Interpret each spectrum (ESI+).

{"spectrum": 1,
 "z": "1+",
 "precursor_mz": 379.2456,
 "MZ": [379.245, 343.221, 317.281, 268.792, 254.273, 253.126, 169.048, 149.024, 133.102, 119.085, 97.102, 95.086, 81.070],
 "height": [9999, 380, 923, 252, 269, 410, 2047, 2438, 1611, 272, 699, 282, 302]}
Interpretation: Ion formula probably C20H36NaO5+. (p = 0.64). Observed at 10.6 min.
Peak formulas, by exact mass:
  379.245 = precursor
  169.048 = C6H10NaO4+
  133.102 = C10H13+
  119.085 = C9H11+
  97.102 = C7H13+
  95.086 = C7H11+
  81.070 = C6H9+

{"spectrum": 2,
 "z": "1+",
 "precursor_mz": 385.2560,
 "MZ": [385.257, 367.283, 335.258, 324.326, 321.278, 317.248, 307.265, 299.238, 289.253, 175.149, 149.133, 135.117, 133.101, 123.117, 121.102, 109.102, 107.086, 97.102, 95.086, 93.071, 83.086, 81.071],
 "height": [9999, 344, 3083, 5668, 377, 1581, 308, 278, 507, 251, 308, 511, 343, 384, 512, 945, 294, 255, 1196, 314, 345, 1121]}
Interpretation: Ion formula probably C19H38NaO6+. This ion alone may not settle the call. Observed at 10.6 min.

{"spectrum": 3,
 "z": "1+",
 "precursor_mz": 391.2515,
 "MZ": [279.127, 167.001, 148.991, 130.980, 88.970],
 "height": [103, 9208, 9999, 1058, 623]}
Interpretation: Ion C20H39O5S+, likely [M+H]+ of C20H38O5S; structure open. (p = 0.88). Observed at 11.0 min.
Peak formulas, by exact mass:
  167.001 = C4H7O5S+
  148.991 = C4H5O4S+
  130.980 = C4H3O3S+
  88.970 = C2HO2S+
Possible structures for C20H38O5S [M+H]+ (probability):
  CCCCC(CC)COC(=O)CS(=O)CC(=O)OCC(CC)CCCC (in silico) (0.13)
  bis(2-ethylhexyl) 2-hydroxysulfanylbutanedioate, CCCCC(CC)COC(=O)CC(SO)C(=O)OCC(CC)CCCC (0.04)
  other (0.83)

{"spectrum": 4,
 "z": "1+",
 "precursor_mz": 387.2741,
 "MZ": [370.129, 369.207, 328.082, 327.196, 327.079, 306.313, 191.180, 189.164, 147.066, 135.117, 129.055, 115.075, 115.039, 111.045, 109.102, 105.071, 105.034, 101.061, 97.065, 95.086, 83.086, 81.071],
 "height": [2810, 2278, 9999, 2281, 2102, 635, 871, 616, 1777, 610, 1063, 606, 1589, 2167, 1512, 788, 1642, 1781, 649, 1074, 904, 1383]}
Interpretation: Ion formula probably C21H39O6+. Observed at 10.7 min.

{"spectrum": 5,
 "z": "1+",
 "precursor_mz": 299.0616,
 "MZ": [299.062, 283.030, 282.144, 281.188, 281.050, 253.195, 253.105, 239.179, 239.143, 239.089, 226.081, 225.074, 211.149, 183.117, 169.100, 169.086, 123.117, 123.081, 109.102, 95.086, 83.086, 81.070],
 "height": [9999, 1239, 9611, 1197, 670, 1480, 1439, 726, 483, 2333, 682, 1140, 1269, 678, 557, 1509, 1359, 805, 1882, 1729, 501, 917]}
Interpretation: Small ions: 95.086 C7H11+, 83.086 C6H11+, 81.070 C6H9+. Observed at 10.7 min.

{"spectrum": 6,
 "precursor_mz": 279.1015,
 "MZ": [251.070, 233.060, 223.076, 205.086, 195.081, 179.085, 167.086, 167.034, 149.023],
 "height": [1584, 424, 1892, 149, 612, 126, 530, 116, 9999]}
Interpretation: Ion formula probably C18H15O3+. (p = 0.79). Observed at 13.3 min.
Peak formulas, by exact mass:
  251.070 = C16H11O3+ loss of C2H4
  233.060 = C16H9O2+ loss of C2H6O
  223.076 = C15H11O2+ loss of C3H4O
  195.081 = C14H11O+ loss of C4H4O2
  167.086 = C13H11+ loss of C5H4O3
  149.023 = C8H5O3+ loss of C10H10

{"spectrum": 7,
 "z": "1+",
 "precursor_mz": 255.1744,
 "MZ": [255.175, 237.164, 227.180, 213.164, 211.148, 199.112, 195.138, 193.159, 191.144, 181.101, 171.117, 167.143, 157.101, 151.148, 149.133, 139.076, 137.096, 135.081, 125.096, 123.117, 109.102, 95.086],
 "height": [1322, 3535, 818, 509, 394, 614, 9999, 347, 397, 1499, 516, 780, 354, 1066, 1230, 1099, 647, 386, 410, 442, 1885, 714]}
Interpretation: Ion formula probably C18H23O+. May be an in-source fragment. Much of the strong signal is not assigned to this ion. Observed at 10.5 min.

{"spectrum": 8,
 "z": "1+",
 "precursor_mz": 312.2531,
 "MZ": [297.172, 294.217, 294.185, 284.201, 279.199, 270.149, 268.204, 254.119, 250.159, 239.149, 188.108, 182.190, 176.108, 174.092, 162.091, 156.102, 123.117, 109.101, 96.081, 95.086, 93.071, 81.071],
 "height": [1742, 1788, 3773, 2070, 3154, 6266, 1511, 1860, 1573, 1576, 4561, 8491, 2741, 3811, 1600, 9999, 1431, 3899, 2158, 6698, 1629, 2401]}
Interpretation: Ion formula probably C18H34NO3+. Observed at 11.1 min.

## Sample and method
Source given for the study: environmental samples
Mass spectrometer: Q Exactive
Method: acidic mobile phase
Setting: surface seawater, pier
Material: seawater dissolved organic matter
Title: 2D-DOM I
